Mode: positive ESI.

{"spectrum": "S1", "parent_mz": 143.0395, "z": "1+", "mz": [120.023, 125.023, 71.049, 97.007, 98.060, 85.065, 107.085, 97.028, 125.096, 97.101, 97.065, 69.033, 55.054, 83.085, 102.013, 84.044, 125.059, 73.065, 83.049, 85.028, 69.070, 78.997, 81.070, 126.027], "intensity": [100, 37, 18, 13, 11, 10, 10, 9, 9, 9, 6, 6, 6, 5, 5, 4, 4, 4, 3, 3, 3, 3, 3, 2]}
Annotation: By mass alone: 98.060 C5H8NO+, 97.065 C6H9O+, 71.049 C4H7O+, 69.033 C4H5O+. Formula: undetermined. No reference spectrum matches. RT 2.7 min.

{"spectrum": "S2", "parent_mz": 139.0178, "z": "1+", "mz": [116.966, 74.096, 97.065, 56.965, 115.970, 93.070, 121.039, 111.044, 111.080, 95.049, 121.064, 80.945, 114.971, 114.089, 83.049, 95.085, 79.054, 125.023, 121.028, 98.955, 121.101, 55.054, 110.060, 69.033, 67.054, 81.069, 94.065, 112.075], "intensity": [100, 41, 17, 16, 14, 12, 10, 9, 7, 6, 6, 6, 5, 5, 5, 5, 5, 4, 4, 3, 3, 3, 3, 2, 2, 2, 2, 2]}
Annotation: Formula: undetermined. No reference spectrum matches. RT 2.7 min.

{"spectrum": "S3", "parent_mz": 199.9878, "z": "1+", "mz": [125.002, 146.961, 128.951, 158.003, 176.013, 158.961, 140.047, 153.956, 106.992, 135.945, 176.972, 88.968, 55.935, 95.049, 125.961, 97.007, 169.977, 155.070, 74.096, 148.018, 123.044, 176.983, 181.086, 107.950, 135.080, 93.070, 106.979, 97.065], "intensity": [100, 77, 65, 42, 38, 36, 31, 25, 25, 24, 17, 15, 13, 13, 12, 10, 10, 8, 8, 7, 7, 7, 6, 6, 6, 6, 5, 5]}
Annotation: Reads as iron adduct ion (FeC5H8N2O3+). RT 2.7 min.

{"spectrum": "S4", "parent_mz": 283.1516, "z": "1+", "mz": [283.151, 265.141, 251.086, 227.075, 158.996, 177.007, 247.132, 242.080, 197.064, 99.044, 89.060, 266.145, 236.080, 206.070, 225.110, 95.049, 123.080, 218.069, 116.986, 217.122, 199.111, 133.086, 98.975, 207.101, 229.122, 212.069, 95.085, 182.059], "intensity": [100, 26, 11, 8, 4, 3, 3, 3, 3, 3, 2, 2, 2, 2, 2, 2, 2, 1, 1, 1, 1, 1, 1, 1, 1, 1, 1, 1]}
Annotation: Ion formula probably C13H24NaO5+. This scan alone may not settle the call. RT 2.7 min.

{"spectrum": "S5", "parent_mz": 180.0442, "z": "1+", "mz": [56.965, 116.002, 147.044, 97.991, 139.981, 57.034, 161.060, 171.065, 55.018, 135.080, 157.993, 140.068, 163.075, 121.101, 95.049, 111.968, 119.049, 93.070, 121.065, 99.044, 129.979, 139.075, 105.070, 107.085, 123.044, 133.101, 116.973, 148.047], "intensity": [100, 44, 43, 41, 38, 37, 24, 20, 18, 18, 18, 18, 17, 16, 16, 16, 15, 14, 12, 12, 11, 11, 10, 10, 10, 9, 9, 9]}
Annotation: By mass alone: 105.070 C8H9+, 57.034 C3H5O+, 55.018 C3H3O+. Formula: undetermined. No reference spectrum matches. RT 2.7 min.

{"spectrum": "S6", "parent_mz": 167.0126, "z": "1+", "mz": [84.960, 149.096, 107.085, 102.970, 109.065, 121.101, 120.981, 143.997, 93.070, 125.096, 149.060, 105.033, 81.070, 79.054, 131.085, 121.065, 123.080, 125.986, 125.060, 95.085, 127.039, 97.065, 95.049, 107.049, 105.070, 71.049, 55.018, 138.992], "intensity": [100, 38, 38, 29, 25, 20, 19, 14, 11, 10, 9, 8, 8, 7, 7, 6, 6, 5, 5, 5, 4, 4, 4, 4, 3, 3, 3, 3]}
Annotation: Likely inorganic or metal-containing ion. This scan alone may not settle the call. RT 2.8 min.

{"spectrum": "S7", "parent_mz": 217.1046, "z": "1+", "mz": [217.104, 199.112, 97.101, 125.096, 194.944, 171.116, 55.055, 176.972, 107.085, 83.085, 123.080, 119.085, 57.034, 79.054, 69.034, 194.982, 81.070, 67.054, 156.092, 95.049, 181.101, 166.029, 69.070, 176.014, 189.127, 143.085, 175.111, 200.114], "intensity": [100, 36, 19, 15, 11, 11, 10, 9, 9, 8, 7, 6, 6, 6, 5, 5, 4, 4, 4, 4, 4, 4, 3, 3, 3, 3, 3, 3], "ion": ["C8H18NaO5+ (precursor)", "", "C7H13+", "C8H13O+ loss of H5NaO4", "", "", "C4H7+", "", "C8H11+", "C6H11+", "C8H11O+ loss of H7NaO4", "", "C3H5O+", "C6H7+", "C4H5O+", "", "C6H9+", "C5H7+", "", "C6H7O+", "", "", "C5H9+", "", "", "", "", ""]}
Annotation: Ion formula probably C8H18NaO5+. RT 2.8 min.

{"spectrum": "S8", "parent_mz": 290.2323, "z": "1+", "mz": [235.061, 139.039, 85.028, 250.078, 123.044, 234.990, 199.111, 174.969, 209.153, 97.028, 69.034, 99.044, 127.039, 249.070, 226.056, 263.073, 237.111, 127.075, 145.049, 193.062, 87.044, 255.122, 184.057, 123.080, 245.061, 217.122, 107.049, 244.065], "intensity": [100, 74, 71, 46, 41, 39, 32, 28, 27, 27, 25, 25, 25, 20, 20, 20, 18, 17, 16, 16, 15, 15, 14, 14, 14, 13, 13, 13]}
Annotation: By mass alone: 87.044 C4H7O2+, 85.028 C4H5O2+, 69.034 C4H5O+. Formula: undetermined. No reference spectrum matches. RT 2.8 min.

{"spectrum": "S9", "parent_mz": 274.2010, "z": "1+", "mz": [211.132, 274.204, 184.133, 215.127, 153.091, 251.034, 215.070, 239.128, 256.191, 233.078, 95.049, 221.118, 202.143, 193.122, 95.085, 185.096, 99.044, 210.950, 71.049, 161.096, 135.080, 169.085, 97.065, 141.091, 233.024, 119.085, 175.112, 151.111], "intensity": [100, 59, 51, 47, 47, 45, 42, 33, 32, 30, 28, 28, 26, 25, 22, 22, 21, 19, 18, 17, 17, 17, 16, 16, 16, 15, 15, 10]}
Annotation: Losses from the precursor: H2O to 256.191, C3H9N to 215.127. Tentative formulas, best first: C14H28NO4+ 0.75. Top candidate: [M+H]+ of C14H27NO4. If C14H28NO4+: fragment formulas: 256.191 C14H26NO3+, 215.127 C11H19O4+, 211.132 C12H19O3+, 202.143 C10H20NO3+, 193.122 C12H17O2+, 184.133 C10H18NO2+, 175.112 C12H15O+, 161.096 C11H13O+, 141.091 C8H13O2+, 135.080 C9H11O+, 119.085 C9H11+, 99.044 C5H7O2+, 97.065 C6H9O+, 95.085 C7H11+, 95.049 C6H7O+, 71.049 C4H7O+. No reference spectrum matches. RT 2.8 min.

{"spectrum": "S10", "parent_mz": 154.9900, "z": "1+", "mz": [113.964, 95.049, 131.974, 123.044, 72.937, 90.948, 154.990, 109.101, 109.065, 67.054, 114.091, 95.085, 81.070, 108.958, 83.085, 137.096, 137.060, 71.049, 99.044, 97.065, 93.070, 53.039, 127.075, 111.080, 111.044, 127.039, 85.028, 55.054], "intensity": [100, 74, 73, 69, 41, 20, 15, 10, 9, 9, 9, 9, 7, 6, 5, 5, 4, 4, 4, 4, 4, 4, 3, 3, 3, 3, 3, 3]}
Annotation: Reads as iron adduct ion (FeC4H7N2O+). This scan alone may not settle the call. RT 2.8 min.

{"spectrum": "S11", "parent_mz": 332.2057, "z": "1+", "mz": [149.060, 89.060, 200.103, 145.122, 105.034, 137.060, 150.063, 167.071, 173.129, 99.044, 70.065, 98.984, 57.070, 101.096, 151.039, 146.125, 151.075, 70.053, 109.065, 116.071, 187.037, 113.060, 187.096, 85.040, 90.063, 269.138, 249.028, 182.092], "intensity": [100, 23, 12, 9, 7, 7, 7, 7, 4, 4, 4, 4, 4, 4, 3, 3, 3, 3, 3, 3, 3, 3, 3, 3, 3, 3, 3, 3], "ion": ["C9H9O2+", "C4H9O2+", "", "C8H17O2+", "C7H5O+", "C8H9O2+", "", "C9H11O3+", "", "C5H7O2+", "", "", "C4H9+", "", "", "", "", "", "", "", "", "", "", "", "", "", "", ""]}
Annotation: Ion formula probably C16H30NO6+. This scan alone may not settle the call. RT 2.8 min.

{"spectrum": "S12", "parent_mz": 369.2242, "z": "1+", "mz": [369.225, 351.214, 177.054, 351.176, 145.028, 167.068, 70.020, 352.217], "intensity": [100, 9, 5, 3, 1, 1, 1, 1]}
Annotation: C18H34NaO6+; most likely C18H34O6 as [M+Na]+. No structure assigned. RT 2.8 min.

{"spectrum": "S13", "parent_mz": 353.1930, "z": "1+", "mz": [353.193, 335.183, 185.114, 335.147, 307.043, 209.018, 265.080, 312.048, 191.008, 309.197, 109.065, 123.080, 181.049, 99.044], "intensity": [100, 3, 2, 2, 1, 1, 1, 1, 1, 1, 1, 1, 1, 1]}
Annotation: Ion formula probably C17H30NaO6+. RT 2.8 min.

{"spectrum": "S14", "parent_mz": 432.2800, "z": "1+", "mz": [89.060, 133.086, 415.253, 177.112, 87.044, 221.138, 107.070, 134.089, 416.257, 327.201, 90.063, 371.227], "intensity": [100, 68, 23, 21, 5, 3, 3, 3, 3, 2, 2, 2], "ion": ["C4H9O2+ from *CCOCCO", "C6H13O3+ from *CCOCCOCCO", "C18H39O10+ loss of NH3", "C8H17O4+ from *CCOCCOCCOCCO", "C4H7O2+", "", "", "", "", "", "", ""]}
Annotation: [M+NH4]+ of C18H38O10, probably Nonaethylene glycol, OCCOCCOCCOCCOCCOCCOCCOCCOCCO. Likely class: Organooxygen compounds. RT 2.8 min.
Possible structures for C18H38O10 [M+NH4]+ (probability): 0.88 Nonaethylene glycol, OCCOCCOCCOCCOCCOCCOCCOCCOCCO; 0.12 something else

{"spectrum": "S15", "parent_mz": 231.1226, "z": "1+", "mz": [83.085, 175.096, 231.121, 184.169, 111.080, 213.111, 157.086, 129.091, 55.054, 69.070, 185.173, 57.034, 139.075, 121.101, 93.070, 167.107, 95.086, 153.018, 171.116, 173.096, 149.096, 121.065, 107.086, 79.054, 189.090, 72.081, 131.085, 97.065], "intensity": [100, 86, 80, 60, 56, 40, 29, 15, 14, 14, 14, 13, 11, 10, 7, 7, 6, 6, 6, 6, 6, 5, 4, 4, 4, 4, 4, 4], "ion": ["C6H11+", "C8H15O4+ loss of C3H4O", "C11H19O5+ (precursor)", "", "C7H11O+", "C11H17O4+ loss of H2O", "C8H13O3+ loss of C3H6O2", "C7H13O2+", "C4H7+", "C5H9+", "", "C3H5O+", "C8H11O2+ loss of C3H8O3", "C9H13+", "C7H9+", "C10H15O2+ loss of CH2O2 + H2O", "C7H11+", "", "", "", "C10H13O+ loss of CH6O4", "C8H9O+", "C8H11+", "C6H7+", "", "", "", ""]}
Annotation: C11H19O5+; most likely C11H18O5 as [M+H]+. No structure assigned. RT 2.8 min.
Possible structures for C11H18O5 [M+H]+ (probability): 0.23 8-(oxiran-2-ylmethoxy)-8-oxooctanoic acid, O=C(O)CCCCCCC(=O)OCC1CO1; 0.77 something else

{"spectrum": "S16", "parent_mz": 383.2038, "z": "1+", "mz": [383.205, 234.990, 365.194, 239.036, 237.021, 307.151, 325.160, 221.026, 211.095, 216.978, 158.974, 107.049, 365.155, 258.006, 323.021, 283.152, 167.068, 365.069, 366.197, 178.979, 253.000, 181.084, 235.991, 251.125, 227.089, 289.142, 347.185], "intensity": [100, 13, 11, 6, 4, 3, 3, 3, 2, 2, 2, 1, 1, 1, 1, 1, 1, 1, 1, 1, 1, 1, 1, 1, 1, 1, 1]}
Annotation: C18H32NaO7+; most likely C18H32O7 as [M+Na]+. No structure assigned. RT 2.8 min.

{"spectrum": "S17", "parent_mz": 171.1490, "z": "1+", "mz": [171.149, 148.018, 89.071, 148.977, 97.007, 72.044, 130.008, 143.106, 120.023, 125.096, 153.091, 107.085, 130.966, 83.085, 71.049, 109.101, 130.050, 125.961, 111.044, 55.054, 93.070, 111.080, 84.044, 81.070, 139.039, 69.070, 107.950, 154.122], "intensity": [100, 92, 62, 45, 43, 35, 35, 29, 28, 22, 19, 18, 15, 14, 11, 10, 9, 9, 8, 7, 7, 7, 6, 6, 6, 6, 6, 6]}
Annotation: Composition C9H19N2O+; not identified further. This scan alone may not settle the call. Much of the strong signal is not assigned to this ion. RT 2.8 min.

{"spectrum": "S18", "parent_mz": 539.1880, "z": "1+", "mz": [539.188, 175.036, 181.049, 479.246, 491.164, 69.968, 481.264, 140.068, 294.087, 176.040], "intensity": [100, 28, 13, 7, 2, 1, 1, 1, 1, 1], "ion": ["C27H32NaO10+ (precursor)", "C8H8NaO3+", "C9H9O4+", "", "", "", "", "", "", ""]}
Annotation: C27H32NaO10+; most likely C27H32O10 as [M+Na]+. No structure assigned. RT 2.8 min.
Possible structures for C27H32O10 [M+Na]+ (probability): 0.24 COc1cc(C(O)C(CO)Oc2ccc(C(O)C(CO)c3ccc(O)c(OC)c3)cc2OC)ccc1O; 0.76 something else

{"spectrum": "S19", "parent_mz": 460.3111, "z": "1+", "mz": [89.060, 133.086, 415.253, 177.112, 460.311, 416.256, 87.044, 221.138, 103.039, 327.201, 371.227, 134.089, 283.174, 131.070, 107.070, 90.063, 239.149], "intensity": [100, 80, 48, 29, 22, 7, 7, 6, 5, 4, 3, 3, 3, 3, 3, 3, 2], "ion": ["C4H9O2+", "C6H13O3+", "C18H39O10+ loss of C2H7N", "C8H17O4+", "C20H46NO10+ (precursor)", "", "C4H7O2+", "C10H21O5+", "C4H7O3+", "C14H31O8+", "", "", "", "", "", "", ""]}
Annotation: Tentatively PEG-10EO, CCOCCOCCOCCOCCOCCOCCOCCOCCOCCO (C20H42O10, [M+NH4]+). RT 2.9 min.
Possible structures for C20H42O10 [M+NH4]+ (probability): 0.55 PEG-10EO, CCOCCOCCOCCOCCOCCOCCOCCOCCOCCO; 0.45 something else

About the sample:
Source given for the study: built environment
MS platform: Q Exactive
Run details: setting: office building; method: C18 positive ESI Q Exactive Plus; material: vinyl surface swab; extract: 50% ethanol; surface location: floor_addIfOfficeOrLab
Data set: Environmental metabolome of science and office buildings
Tags: built environment
Repository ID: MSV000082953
